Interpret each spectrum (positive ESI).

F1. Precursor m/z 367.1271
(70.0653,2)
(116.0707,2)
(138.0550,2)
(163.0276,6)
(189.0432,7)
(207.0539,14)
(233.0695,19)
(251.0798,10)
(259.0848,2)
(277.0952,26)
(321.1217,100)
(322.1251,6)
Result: Mass differences fit CH2O2 to 321.1217. Tentative composition C18H20N2NaO5+. Another ion of the same compound would help confirm this. Confidence 0.67. Observed at 74 s.

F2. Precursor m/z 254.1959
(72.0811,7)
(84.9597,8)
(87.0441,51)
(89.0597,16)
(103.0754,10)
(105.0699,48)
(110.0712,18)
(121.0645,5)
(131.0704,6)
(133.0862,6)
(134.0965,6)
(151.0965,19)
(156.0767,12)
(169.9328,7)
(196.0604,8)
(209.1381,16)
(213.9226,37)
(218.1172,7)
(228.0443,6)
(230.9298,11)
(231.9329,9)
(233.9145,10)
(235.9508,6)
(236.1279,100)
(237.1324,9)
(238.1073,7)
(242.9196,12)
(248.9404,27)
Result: Mass differences fit C2H7N to 209.1381. Tentative composition C11H28NO5+. This scan alone may not settle the call. Much of the strong signal is not assigned to this ion. Observed at 70 s.

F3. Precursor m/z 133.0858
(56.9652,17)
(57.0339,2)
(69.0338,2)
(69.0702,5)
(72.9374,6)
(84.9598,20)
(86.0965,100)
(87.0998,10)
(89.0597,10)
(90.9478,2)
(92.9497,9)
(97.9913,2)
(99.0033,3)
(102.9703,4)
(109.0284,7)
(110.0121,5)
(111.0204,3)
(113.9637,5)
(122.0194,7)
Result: Low-mass fragments fit 89.0597 C4H9O2+. Formula: undetermined. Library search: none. Observed at 88 s.

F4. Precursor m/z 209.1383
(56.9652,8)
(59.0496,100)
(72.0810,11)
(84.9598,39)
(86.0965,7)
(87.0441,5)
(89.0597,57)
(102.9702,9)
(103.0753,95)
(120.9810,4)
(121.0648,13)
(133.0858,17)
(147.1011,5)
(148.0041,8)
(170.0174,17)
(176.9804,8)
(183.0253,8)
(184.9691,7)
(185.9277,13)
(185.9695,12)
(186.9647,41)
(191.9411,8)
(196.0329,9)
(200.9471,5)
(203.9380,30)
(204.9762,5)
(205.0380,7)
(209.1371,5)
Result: [M+H]+ of C9H20O5, probably COCCOCCOCCOCCO. Class: Organooxygen compounds. Confidence 0.74. Observed at 70 s.
Candidates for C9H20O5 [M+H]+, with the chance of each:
- COCCOCCOCCOCCO 74%
- none of these 26%

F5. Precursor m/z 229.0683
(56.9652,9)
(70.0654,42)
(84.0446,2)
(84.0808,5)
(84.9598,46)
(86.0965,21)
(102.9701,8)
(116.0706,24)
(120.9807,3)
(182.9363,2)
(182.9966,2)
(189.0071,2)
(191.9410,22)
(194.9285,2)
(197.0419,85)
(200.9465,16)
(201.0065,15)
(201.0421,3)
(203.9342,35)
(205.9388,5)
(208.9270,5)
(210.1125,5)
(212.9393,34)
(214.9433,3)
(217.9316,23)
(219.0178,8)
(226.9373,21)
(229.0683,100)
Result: Mass differences fit CH4O to 197.0419. Low-mass fragments fit 70.0654 C4H8N+. Possible markers: 70.0654 (proline immonium). Formula: undetermined. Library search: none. Observed at 81 s.

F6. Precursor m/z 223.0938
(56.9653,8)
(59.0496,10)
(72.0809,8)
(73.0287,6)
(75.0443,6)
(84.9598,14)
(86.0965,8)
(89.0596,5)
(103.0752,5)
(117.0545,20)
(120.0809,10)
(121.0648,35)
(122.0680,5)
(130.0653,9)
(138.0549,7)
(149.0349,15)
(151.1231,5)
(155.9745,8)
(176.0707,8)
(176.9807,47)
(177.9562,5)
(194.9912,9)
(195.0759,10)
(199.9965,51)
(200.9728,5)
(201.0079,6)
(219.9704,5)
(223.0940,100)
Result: Low-mass fragments fit 120.0809 C8H10N+, 117.0545 C5H9O3+, 59.0496 C3H7O+. Possible markers: 120.0809 (phenylalanine immonium). Formula: undetermined. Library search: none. Observed at 74 s.

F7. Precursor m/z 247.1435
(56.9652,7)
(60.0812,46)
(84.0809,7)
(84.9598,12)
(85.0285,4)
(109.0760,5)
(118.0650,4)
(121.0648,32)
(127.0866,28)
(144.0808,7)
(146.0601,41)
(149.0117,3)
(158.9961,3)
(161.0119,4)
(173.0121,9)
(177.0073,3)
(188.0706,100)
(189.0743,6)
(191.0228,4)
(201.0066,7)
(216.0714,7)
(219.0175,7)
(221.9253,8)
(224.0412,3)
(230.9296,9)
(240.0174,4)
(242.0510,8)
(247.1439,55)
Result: Mass differences fit C3H9N to 188.0706. [M]+ of C14H19N2O2; best candidate, uncertain: Hypaphorine, C[N+](C)(C)C(Cc1c[nH]c2ccccc12)C(=O)O. Class: Carboxylic acids and derivatives. Confidence 0.56. Observed at 74 s.
Candidates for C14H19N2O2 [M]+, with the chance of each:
- Hypaphorine, C[N+](C)(C)C(Cc1c[nH]c2ccccc12)C(=O)O 56%
- none of these 44%

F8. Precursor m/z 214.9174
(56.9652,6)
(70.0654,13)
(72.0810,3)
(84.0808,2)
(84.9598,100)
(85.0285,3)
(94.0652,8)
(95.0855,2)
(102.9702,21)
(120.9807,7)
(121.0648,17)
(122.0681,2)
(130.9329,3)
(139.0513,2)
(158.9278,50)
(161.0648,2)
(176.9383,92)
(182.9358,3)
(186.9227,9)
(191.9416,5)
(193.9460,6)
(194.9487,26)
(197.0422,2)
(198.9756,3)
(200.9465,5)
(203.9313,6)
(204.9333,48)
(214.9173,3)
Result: Likely inorganic or metal-containing ion. Confidence 0.80. Observed at 66 s.

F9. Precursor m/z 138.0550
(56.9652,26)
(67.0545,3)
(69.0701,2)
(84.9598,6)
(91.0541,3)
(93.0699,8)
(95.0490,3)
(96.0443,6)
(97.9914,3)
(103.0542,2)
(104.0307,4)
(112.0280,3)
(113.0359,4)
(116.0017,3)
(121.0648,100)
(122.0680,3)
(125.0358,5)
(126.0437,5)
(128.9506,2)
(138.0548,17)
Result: Ion formula C7H8NO2+; adduct and structure open. This scan alone may not settle the call. Much of the strong signal is not assigned to this ion. Observed at 67 s.

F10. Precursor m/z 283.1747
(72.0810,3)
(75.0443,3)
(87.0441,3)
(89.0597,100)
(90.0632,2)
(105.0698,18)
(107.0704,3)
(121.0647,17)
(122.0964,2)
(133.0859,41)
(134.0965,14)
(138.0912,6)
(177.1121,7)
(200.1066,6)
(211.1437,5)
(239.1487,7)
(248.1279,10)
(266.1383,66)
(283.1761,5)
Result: [M+H]+ of C12H26O7, probably Hexaethylene glycol, OCCOCCOCCOCCOCCOCCO. Class: Organooxygen compounds. Confidence 0.79. Observed at 71 s.
Candidates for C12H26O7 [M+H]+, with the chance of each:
- Hexaethylene glycol, OCCOCCOCCOCCOCCOCCO 79%
- none of these 21%

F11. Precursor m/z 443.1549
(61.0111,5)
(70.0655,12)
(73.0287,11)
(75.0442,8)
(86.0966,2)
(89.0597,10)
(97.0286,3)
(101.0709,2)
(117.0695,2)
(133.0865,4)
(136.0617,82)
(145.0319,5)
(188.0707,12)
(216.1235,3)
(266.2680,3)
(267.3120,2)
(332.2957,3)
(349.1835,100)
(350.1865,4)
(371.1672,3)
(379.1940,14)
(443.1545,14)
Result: Tentative composition C19H24N4NaO7+. Another ion of the same compound would help confirm this. Observed at 69 s.

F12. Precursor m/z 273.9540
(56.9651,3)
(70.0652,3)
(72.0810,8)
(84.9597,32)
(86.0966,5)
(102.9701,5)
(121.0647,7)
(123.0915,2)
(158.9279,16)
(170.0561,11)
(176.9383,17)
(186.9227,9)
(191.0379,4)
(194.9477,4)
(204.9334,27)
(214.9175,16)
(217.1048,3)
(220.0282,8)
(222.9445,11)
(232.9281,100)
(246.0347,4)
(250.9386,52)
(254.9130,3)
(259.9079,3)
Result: Likely inorganic or metal-containing ion. Confidence 0.80. Observed at 71 s.

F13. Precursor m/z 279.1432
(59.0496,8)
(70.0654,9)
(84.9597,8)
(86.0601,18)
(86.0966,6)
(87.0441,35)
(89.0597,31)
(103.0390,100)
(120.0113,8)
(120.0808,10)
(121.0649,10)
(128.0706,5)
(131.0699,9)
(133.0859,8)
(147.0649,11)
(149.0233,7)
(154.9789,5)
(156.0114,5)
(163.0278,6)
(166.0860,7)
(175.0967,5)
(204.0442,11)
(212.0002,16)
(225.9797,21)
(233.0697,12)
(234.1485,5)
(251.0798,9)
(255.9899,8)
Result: Tentative composition C12H23O7+. Confidence 0.81. Observed at 71 s.
Candidates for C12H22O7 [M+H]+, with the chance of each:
- 1,4,7,10,13,16-hexaoxacyclooctadecan-2-one, O=C1COCCOCCOCCOCCOCCO1 36%
- C1=COCCOCCOOCCOCCOCCO1 (in silico) 3%
- none of these 61%

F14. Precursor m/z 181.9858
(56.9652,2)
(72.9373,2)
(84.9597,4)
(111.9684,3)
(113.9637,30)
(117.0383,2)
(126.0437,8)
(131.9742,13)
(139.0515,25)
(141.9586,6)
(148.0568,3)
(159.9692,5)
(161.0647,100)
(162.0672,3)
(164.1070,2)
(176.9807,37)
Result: Likely inorganic or metal-containing ion. Confidence 0.80. Observed at 79 s.

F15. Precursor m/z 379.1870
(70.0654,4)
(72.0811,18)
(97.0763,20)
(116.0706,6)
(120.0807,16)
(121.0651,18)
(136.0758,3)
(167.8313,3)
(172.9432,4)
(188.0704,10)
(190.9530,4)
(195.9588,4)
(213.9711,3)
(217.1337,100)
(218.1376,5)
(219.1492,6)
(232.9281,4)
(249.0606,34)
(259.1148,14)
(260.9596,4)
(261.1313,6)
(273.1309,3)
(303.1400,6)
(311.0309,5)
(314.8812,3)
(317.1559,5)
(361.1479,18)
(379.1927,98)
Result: Mass differences fit C6H10O5 to 217.1337. Low-mass fragments fit 121.0651 C8H9O+, 97.0763 C5H9N2+, 72.0811 C4H10N+. Formula: undetermined. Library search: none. Observed at 68 s.

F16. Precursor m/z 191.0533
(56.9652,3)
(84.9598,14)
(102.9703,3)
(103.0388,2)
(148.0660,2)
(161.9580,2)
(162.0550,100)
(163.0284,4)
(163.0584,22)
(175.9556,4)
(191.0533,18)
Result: [M+H]+ of C10H7NO3; best candidate, uncertain: Kynurenic acid, O=C(O)c1cc(=O)c2ccccc2[nH]1. What was isolated is the M+1 isotope of that ion. Confidence 0.64. Observed at 69 s.

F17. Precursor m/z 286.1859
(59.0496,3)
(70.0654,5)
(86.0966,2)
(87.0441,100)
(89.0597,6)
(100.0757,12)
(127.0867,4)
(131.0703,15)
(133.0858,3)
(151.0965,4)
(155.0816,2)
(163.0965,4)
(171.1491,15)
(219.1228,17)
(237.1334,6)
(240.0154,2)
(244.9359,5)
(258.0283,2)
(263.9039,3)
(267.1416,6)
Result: C11H28NO7+; most likely C11H24O7 as [M+NH4]+. No structure assigned. Confidence 0.87. Observed at 71 s.
Candidates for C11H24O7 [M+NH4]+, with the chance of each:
- COC(O)COCCOCCOCCOCCO 11%
- none of these 89%

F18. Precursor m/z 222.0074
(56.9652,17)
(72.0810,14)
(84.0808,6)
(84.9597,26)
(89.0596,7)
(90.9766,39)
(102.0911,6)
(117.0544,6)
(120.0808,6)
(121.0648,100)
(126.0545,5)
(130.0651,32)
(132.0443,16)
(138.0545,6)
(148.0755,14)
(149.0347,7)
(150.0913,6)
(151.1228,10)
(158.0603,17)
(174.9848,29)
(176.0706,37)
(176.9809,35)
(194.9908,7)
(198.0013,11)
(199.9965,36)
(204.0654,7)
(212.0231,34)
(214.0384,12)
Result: Formula: undetermined. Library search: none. Observed at 73 s.

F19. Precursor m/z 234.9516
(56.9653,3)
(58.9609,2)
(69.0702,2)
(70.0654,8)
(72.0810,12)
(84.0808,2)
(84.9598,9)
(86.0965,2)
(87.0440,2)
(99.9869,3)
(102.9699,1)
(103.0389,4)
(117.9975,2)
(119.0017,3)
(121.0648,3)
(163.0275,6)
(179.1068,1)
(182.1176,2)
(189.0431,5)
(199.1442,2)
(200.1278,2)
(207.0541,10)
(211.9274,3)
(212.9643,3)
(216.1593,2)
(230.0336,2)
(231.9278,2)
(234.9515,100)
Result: Formula: undetermined. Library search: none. Observed at 70 s.

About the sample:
Organism or sample type: Homo sapiens
MS platform: Q Exactive
Study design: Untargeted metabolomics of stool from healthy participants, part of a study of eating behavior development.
Method: C18 RP-UHPLC, Q Exactive, positive mode
Extract: ethanol-water (9:1)
Clinical group: healthy
Material: stool
Project: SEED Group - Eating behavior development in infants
